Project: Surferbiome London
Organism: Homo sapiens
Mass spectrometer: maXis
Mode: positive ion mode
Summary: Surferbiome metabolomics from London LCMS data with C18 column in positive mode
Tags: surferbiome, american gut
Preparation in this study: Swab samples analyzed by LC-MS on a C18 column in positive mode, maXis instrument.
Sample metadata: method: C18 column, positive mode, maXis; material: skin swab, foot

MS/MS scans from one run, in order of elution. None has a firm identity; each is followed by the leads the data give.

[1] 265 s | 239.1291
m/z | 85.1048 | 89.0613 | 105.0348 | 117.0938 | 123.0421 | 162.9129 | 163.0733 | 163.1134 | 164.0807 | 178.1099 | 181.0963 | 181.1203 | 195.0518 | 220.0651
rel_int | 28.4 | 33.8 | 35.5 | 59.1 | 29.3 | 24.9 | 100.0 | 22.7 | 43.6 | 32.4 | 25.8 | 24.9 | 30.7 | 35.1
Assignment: The ion is C13H19O4+. This scan alone may not settle the call. Much of the strong signal is not assigned to this ion.

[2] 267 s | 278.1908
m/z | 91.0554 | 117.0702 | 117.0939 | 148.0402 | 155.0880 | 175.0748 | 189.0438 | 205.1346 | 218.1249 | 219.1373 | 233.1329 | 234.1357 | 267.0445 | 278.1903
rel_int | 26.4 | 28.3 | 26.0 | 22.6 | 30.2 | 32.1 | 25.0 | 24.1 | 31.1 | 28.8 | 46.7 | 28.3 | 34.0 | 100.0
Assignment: Ion formula probably C20H24N+. Much of the strong signal is not assigned to this ion.

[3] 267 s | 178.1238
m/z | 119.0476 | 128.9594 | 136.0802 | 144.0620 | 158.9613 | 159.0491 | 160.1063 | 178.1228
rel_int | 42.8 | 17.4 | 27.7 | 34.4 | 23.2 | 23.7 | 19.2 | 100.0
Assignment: Ion formula probably C11H16NO+. This scan alone may not settle the call.

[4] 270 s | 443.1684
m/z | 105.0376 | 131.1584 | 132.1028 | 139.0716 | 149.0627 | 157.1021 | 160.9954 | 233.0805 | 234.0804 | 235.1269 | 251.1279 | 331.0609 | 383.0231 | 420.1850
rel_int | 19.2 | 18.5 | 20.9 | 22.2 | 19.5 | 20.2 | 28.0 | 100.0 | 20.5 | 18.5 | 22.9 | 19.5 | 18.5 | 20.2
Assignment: Ion formula probably C22H28NaO8+. This scan alone may not settle the call. Much of the strong signal is not assigned to this ion.

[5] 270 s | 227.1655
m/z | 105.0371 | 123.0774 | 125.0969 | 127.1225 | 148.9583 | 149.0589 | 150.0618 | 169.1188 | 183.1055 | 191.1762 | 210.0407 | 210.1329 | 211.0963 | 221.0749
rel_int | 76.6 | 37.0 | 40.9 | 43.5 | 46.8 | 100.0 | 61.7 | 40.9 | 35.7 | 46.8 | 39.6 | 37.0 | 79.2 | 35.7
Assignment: Ion formula probably C13H23O3+. This scan alone may not settle the call. Much of the strong signal is not assigned to this ion.

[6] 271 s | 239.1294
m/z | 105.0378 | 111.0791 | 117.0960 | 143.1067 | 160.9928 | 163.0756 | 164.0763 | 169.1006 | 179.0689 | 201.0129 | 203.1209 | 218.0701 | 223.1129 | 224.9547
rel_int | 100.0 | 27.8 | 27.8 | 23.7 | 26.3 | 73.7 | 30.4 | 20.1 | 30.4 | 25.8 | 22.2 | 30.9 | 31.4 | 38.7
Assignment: The ion is C13H19O4+. This scan alone may not settle the call. Much of the strong signal is not assigned to this ion.

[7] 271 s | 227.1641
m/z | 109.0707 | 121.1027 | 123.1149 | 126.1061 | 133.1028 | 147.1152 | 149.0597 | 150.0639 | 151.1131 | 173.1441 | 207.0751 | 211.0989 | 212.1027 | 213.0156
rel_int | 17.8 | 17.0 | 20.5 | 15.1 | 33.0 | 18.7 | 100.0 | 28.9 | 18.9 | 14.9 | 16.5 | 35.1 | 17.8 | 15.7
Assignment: The ion is C13H23O3+. This scan alone may not settle the call. Much of the strong signal is not assigned to this ion.

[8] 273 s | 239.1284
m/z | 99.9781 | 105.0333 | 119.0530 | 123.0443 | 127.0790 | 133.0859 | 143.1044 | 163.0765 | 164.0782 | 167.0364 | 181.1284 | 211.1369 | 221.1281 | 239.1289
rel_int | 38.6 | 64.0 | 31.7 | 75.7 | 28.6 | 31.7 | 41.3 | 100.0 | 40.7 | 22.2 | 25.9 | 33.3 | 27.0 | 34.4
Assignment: The ion is C13H19O4+. This scan alone may not settle the call.

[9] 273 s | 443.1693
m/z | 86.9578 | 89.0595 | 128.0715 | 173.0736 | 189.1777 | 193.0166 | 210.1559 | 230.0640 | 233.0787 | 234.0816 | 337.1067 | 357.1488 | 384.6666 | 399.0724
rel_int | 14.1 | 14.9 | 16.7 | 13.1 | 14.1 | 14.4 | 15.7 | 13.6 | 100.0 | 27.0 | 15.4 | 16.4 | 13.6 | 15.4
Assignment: Ion formula probably C22H28NaO8+. This scan alone may not settle the call. Much of the strong signal is not assigned to this ion.

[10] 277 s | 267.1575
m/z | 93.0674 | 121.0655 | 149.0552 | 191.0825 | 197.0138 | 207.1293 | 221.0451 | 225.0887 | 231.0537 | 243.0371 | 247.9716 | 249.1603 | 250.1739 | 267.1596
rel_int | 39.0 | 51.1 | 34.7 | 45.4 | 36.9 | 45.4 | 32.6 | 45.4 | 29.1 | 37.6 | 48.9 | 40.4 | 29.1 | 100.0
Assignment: Ion formula probably C15H23O4+. This scan alone may not settle the call. Much of the strong signal is not assigned to this ion.

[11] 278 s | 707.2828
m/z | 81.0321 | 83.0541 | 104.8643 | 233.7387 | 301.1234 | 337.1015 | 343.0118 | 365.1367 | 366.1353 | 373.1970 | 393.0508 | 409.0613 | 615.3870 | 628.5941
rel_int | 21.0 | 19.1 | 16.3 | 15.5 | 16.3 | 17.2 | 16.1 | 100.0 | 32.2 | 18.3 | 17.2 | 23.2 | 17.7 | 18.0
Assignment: Ion formula probably C40H44NaO10+. Another ion of the same compound would help confirm this.
Peaks: 301.1234 C12H22NaO7+; 373.1970 C20H30NaO5+

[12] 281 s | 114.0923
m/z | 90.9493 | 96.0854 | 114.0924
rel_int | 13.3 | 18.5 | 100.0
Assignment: The ion is C6H12NO+. This scan alone may not settle the call.

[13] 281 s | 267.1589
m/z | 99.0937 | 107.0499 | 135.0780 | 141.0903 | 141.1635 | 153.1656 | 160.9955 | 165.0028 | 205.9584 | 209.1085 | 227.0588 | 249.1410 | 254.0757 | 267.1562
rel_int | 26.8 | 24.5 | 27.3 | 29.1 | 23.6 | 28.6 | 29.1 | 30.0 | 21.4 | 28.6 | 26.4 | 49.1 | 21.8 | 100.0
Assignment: Ion formula probably C15H23O4+. Much of the strong signal is not assigned to this ion.

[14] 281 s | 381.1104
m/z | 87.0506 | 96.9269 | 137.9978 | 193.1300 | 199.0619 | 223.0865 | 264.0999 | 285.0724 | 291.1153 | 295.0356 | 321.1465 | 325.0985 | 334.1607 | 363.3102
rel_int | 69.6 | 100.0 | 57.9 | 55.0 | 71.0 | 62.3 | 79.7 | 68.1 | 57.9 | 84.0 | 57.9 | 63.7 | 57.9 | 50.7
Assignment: Ion formula probably C20H22KO5+. Another ion of the same compound would help confirm this. Much of the strong signal is not assigned to this ion.

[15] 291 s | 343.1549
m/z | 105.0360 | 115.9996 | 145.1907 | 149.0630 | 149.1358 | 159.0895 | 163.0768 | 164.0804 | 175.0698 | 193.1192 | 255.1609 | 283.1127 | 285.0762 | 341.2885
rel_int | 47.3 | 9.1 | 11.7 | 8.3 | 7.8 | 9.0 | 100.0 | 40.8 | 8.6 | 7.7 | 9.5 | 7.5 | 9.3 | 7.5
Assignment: The ion is C20H23O5+.

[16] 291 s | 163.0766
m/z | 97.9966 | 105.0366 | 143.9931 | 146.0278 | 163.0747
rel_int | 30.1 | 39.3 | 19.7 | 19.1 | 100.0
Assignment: The ion is C10H11O2+. This scan alone may not settle the call.

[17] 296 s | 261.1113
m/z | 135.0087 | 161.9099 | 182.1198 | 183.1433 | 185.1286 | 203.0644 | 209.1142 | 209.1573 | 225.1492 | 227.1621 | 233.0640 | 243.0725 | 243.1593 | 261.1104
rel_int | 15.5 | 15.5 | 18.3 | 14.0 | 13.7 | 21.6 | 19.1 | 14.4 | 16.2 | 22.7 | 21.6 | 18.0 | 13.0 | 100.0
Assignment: Ion formula probably C13H18NaO4+. Another ion of the same compound would help confirm this. Much of the strong signal is not assigned to this ion.

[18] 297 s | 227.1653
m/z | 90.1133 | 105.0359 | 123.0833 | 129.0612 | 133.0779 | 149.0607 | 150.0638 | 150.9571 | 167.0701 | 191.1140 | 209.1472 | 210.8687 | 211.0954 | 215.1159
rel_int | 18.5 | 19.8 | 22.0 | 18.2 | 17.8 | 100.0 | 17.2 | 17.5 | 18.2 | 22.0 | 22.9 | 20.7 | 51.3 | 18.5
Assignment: Ion formula probably C13H23O3+. This scan alone may not settle the call. Much of the strong signal is not assigned to this ion.

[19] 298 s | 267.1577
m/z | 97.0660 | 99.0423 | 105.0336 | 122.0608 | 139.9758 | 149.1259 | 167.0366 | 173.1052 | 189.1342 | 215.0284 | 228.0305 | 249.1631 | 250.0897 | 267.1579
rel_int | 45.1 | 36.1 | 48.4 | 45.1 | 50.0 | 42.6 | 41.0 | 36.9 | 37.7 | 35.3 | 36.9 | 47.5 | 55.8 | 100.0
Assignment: Ion formula probably C15H23O4+. This scan alone may not settle the call. Much of the strong signal is not assigned to this ion.

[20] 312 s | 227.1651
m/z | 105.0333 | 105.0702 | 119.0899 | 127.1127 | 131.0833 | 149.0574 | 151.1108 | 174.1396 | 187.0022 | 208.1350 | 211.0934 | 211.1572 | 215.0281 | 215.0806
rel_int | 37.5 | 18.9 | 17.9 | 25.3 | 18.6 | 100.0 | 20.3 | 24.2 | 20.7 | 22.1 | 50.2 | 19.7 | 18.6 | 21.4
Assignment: Ion formula probably C13H23O3+. Much of the strong signal is not assigned to this ion.

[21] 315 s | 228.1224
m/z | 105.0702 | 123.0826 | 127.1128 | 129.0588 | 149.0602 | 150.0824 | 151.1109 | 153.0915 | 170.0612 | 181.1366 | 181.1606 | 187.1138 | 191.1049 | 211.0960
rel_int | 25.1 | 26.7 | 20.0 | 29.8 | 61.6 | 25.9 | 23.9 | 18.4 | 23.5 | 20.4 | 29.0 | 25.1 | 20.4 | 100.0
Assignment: Ion formula probably C11H18NO4+. The call may need more than this one scan.

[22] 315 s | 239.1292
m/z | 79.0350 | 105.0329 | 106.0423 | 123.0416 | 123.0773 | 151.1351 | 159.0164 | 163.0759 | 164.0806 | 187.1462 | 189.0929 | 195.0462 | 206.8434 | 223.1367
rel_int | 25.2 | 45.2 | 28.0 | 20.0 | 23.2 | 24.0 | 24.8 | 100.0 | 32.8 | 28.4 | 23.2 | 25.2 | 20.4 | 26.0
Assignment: The ion is C13H19O4+. This scan alone may not settle the call. Much of the strong signal is not assigned to this ion.

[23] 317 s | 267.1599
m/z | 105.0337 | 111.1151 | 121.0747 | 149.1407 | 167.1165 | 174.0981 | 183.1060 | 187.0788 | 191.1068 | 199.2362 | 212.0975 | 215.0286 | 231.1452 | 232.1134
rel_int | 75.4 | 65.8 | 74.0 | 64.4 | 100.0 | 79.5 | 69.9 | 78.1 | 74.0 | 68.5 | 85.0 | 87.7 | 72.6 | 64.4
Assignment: Small ions: 121.0747 C7H9N2+.

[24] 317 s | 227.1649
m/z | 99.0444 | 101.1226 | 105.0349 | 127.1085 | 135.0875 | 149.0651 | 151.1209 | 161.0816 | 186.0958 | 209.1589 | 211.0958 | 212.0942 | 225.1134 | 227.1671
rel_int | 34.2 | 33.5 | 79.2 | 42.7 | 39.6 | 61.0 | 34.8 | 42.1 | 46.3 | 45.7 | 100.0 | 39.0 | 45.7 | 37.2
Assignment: Ion formula probably C13H23O3+. This scan alone may not settle the call. Much of the strong signal is not assigned to this ion.

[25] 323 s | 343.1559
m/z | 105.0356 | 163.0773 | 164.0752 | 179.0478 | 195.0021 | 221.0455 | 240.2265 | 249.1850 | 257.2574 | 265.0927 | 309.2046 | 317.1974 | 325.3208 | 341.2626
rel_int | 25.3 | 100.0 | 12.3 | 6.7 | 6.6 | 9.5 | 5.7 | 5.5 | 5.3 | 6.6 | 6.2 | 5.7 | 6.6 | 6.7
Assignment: The ion is C20H23O5+. This scan alone may not settle the call. Much of the strong signal is not assigned to this ion.

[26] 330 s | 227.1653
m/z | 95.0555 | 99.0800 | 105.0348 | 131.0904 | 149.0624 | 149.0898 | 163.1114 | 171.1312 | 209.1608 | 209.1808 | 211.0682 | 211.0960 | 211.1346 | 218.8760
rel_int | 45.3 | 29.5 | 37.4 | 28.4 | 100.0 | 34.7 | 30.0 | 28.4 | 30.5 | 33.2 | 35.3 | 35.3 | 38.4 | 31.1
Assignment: Ion formula probably C13H23O3+. This scan alone may not settle the call. Much of the strong signal is not assigned to this ion.

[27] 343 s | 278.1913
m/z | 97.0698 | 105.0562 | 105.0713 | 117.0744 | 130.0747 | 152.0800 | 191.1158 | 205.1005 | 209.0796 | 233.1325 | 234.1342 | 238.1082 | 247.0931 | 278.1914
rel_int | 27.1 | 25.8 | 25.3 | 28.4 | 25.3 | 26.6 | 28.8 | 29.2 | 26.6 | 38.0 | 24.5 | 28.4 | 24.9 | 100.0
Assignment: Neutral losses: C2H7N to 233.1325.

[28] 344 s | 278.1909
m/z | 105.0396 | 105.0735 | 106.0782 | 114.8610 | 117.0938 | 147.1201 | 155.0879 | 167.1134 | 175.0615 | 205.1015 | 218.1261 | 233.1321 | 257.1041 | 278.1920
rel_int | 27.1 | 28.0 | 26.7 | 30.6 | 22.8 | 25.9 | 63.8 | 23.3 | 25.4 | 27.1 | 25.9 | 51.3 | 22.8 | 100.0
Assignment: Neutral losses: C2H7N to 233.1321.

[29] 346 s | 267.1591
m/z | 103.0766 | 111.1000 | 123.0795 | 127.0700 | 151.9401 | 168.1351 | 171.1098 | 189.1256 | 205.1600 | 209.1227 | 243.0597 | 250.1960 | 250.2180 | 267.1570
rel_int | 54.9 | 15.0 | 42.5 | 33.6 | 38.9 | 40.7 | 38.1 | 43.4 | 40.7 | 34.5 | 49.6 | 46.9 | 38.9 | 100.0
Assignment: Ion formula probably C15H23O4+. This scan alone may not settle the call.
